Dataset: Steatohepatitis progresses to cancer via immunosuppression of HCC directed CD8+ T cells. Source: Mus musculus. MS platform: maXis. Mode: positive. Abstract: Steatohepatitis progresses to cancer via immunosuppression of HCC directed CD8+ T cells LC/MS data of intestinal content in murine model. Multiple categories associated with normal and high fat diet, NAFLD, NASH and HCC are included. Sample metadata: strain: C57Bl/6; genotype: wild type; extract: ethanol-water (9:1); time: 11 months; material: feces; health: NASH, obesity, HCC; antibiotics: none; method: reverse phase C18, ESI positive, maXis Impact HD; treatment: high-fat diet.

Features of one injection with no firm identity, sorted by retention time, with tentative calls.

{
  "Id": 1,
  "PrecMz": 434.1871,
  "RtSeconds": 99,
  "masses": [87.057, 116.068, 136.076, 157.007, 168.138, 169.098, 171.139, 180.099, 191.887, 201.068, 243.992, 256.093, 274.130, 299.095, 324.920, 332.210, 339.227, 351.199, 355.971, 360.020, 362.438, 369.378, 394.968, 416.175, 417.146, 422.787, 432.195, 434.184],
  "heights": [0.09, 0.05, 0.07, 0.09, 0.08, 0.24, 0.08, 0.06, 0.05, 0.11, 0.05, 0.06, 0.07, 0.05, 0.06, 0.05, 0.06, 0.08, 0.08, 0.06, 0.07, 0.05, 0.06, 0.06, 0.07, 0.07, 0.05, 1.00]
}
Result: Precursor loses H2O to 416.175. Fragments with one fitting formula: 171.139 C10H19O2+, 168.138 C10H18NO+, 136.076 C8H10NO+.

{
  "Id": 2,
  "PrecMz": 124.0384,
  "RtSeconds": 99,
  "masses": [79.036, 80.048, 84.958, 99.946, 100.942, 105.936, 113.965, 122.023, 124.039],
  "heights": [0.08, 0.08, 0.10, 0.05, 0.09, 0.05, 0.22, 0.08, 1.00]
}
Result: Ion formula C6H6NO2+; adduct and structure open. A better scan would help confirm this.

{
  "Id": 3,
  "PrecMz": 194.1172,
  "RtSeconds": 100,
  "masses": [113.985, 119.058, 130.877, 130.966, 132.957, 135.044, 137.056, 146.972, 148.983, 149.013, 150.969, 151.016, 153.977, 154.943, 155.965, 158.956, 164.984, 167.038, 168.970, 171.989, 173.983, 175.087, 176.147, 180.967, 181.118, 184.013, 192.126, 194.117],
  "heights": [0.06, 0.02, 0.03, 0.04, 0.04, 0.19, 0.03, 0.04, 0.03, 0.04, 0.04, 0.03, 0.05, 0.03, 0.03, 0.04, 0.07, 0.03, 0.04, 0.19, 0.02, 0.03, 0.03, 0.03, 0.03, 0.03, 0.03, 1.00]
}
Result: Ion formula C11H16NO2+; adduct and structure open.
